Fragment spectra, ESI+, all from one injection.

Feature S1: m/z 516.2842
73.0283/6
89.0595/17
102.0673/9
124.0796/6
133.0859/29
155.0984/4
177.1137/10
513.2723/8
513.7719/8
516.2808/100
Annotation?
Low-mass fragments fit 89.0595 C4H9O2+, 73.0283 C3H5O2+. Commonly read as 89.0595 (polyethylene glycol unit), though other structures fit. Observed at 3.9 min.

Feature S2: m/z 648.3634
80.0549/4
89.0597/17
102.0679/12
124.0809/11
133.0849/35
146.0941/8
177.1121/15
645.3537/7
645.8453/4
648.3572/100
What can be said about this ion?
Low-mass fragments fit 89.0597 C4H9O2+. Commonly read as 89.0597 (polyethylene glycol unit), though other structures fit. Observed at 4.1 min.

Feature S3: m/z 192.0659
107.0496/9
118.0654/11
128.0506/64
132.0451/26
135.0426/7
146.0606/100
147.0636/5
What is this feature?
Likely (2-oxo-2,3-dihydro-1H-indol-3-yl)acetic acid, O=C(O)CC1C(O)=Nc2ccccc21 (C10H9NO3, [M+H]+). Class: Indoles and derivatives. (p = 0.88). Observed at 2.6 min.
Annotated peaks: 107.0496 C7H7O+ (loss of C3H3NO2); 118.0654 C8H8N+ (loss of C2H2O3); 128.0506 C9H6N+ (loss of CH2O2 + H2O); 132.0451 C8H6NO+ (loss of C2H4O2); 146.0606 C9H8NO+ (loss of CH2O2)
Ranked candidates for C10H9NO3 [M+H]+: (2-oxo-2,3-dihydro-1H-indol-3-yl)acetic acid, O=C(O)CC1C(O)=Nc2ccccc21, p=88%; other, p=12%

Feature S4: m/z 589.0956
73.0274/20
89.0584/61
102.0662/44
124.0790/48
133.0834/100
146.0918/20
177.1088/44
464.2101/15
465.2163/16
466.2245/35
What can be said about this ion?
Low-mass fragments fit 89.0584 C4H9O2+, 73.0274 C3H5O2+. Commonly read as 89.0584 (polyethylene glycol unit), though other structures fit. Observed at 4.7 min.

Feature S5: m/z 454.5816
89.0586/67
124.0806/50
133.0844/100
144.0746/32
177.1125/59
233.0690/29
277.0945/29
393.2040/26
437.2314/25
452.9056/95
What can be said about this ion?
Low-mass fragments fit 89.0586 C4H9O2+. Commonly read as 89.0586 (polyethylene glycol unit), though other structures fit. Observed at 4.2 min.

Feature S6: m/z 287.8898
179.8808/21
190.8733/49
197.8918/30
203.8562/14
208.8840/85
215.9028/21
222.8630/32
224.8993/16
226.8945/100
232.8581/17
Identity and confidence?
Likely inorganic or metal-containing ion. (p = 0.80). Observed at 12.4 min.

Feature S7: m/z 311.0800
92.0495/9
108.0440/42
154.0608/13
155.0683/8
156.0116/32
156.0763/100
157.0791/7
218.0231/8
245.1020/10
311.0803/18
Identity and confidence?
Likely Sulfadimethoxine, COc1cc(NS(=O)(=O)c2ccc(N)cc2)nc(OC)n1 (C12H14N4O4S, [M+H]+). Class: Benzene and substituted derivatives. (p = 0.78). Observed at 3.9 min.
Annotated peaks: 92.0495 C6H6N+; 108.0440 C6H6NO+; 154.0608 C6H8N3O2+ (loss of C6H7NO2S); 156.0116 C6H6NO2S+ (loss of C6H9N3O2); 156.0763 C6H10N3O2+ (loss of C6H5NO2S); 218.0231 C6H8N3O4S+ (loss of C6H7N); 245.1020 C12H13N4O2+ (loss of H2O2S); 311.0803 C12H15N4O4S+ (precursor)
Ranked candidates for C12H14N4O4S [M+H]+: Sulfadimethoxine, COc1cc(NS(=O)(=O)c2ccc(N)cc2)nc(OC)n1, p=78%; sulphamoprine, COc1cc(OC)nc(NS(=O)(=O)c2ccc(N)cc2)n1, p=9%; Sulfadoxine, COc1ncnc(NS(=O)(=O)c2ccc(N)cc2)c1OC, p=5%; other, p=8%

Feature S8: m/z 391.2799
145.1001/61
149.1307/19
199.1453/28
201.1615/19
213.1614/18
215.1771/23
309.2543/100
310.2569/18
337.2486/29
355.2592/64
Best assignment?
Neutral losses: 2 H2O to 355.2592, 3 H2O to 337.2486. Observed at 5.6 min.

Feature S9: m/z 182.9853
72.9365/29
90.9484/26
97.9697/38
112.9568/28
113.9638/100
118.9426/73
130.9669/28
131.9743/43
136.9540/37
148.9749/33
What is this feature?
Likely inorganic or metal-containing ion. (p = 0.80). Observed at 12.5 min.

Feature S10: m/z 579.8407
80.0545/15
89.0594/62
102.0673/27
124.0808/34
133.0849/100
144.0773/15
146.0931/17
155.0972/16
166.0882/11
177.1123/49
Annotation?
Low-mass fragments fit 89.0594 C4H9O2+. Commonly read as 89.0594 (polyethylene glycol unit), though other structures fit. Observed at 4.0 min.

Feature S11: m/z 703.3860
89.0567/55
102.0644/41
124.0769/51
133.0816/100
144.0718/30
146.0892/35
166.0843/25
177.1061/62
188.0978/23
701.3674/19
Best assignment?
Not annotated. Observed at 5.1 min.

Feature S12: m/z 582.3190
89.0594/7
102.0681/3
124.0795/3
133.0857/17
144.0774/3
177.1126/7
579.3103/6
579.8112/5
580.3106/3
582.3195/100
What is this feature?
Low-mass fragments fit 89.0594 C4H9O2+. Commonly read as 89.0594 (polyethylene glycol unit), though other structures fit. Observed at 4.0 min.

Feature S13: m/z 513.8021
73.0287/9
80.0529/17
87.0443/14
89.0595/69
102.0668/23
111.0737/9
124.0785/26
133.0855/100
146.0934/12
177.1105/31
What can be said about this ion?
Low-mass fragments fit 89.0595 C4H9O2+, 87.0443 C4H7O2+, 73.0287 C3H5O2+. Commonly read as 89.0595 (polyethylene glycol unit), though other structures fit. Observed at 3.9 min.

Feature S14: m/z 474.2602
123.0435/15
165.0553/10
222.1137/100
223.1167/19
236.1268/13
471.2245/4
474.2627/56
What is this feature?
Likely Di-dihydrocaffeoyl spermidine, O=C(CCc1ccc(O)c(O)c1)NCCCCNCCCNC(=O)CCc1ccc(O)c(O)c1 (C25H35N3O6, [M+H]+). Class: Phenols. (p = 0.80). Observed at 2.7 min.
Annotated peaks: 123.0435 C7H7O2+; 165.0553 C9H9O3+; 222.1137 C12H16NO3+; 236.1268 C13H18NO3+; 474.2627 C25H36N3O6+ (precursor)
Ranked candidates for C25H35N3O6 [M+H]+: Di-dihydrocaffeoyl spermidine, O=C(CCc1ccc(O)c(O)c1)NCCCCNCCCNC(=O)CCc1ccc(O)c(O)c1, p=80%; NCCCCN(CCCNC(=O)CCc1ccc(O)c(O)c1)C(=O)CCc1ccc(O)c(O)c1, p=6%; NCCCNCCCCN(C(=O)CCc1ccc(O)c(O)c1)C(=O)CCc1ccc(O)c(O)c1, p=3%; NCCCN(CCCCNC(=O)CCc1ccc(O)c(O)c1)C(=O)CCc1ccc(O)c(O)c1, p=3%; other, p=8%

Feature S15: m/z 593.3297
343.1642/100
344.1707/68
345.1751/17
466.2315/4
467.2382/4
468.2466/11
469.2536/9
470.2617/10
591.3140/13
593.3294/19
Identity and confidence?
Ion C33H45N4O6+, likely [M+H]+ of C33H44N4O6; structure open. Class: Tetrapyrroles and derivatives. (p = 0.88). Observed at 4.1 min.
Annotated peaks: 466.2315 C26H32N3O5+ (loss of C7H13NO); 468.2466 C26H34N3O5+ (loss of C7H11NO); 470.2617 C26H36N3O5+ (loss of C7H9NO); 593.3294 C33H45N4O6+ (precursor)
Ranked candidates for C33H44N4O6 [M+H]+: CCC1=C(C)C(=O)NC1CC1=NC(=Cc2[nH]c(CC3NC(=O)C(CC)C3C)c(C)c2CCC(=O)O)C(CCC(=O)O)=C1C (in silico), p=12%; CCC=C(C)C(Cc1[nH]c(C=C2N=C(CC3NC(=O)C(C)=C3CC)C(C)=C2CCC(=O)O)c(CCC(=O)O)c1C)NC=O, p=4%; other, p=84%

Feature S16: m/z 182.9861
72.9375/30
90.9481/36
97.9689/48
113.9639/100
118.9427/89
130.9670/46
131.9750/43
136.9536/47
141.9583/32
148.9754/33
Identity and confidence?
Likely inorganic or metal-containing ion. (p = 0.80). Observed at 12.4 min.

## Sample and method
Species: Homo sapiens
Instrument: impact
Treatment: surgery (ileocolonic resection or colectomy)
Clinical group: Crohn's disease
Material: feces
Data set: SEED Grants - IBD Fecal
MassIVE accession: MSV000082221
